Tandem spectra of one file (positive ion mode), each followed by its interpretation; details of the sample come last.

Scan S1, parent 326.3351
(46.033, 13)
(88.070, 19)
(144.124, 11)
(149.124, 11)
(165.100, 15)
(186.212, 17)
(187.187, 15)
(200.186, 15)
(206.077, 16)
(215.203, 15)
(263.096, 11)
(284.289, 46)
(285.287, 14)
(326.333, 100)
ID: Precursor loses C3H6 to 284.289. No confident formula. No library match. Observed at 9.8 min.

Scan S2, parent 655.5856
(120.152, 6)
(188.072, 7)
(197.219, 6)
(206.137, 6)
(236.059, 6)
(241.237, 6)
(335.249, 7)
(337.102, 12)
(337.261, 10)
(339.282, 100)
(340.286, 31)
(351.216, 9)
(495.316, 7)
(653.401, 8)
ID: Best ion formula, uncertain: C38H80NaO6+. A better scan would help confirm this. Some main peaks are unassigned, so the spectrum may be mixed. Observed at 8.8 min.

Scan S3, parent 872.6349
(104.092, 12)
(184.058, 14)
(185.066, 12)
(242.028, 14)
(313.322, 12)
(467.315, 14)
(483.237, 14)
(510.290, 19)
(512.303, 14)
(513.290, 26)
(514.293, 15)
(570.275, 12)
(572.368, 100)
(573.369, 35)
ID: Best ion formula, uncertain: C48H91NO10P+. Confidence 0.51. Observed at 7.6 min.

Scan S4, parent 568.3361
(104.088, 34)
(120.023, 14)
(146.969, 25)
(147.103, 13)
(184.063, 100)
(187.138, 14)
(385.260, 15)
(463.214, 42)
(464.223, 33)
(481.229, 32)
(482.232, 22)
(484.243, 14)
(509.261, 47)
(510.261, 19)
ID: Precursor loses C3H9N to 509.261. No confident formula. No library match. Observed at 6.8 min.

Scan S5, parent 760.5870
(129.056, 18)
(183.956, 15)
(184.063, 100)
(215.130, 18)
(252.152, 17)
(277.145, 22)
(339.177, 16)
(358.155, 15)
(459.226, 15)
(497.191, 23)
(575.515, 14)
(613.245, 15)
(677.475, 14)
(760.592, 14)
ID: Best ion formula, uncertain: C42H83NO8P+. A better scan would help confirm this. Observed at 6.4 min.

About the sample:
Organism: Homo sapiens
Mass spectrometer: maXis
Material: sputum
Method: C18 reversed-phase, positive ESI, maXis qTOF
Title: Cross Sectional CF Sputum Samples
Repository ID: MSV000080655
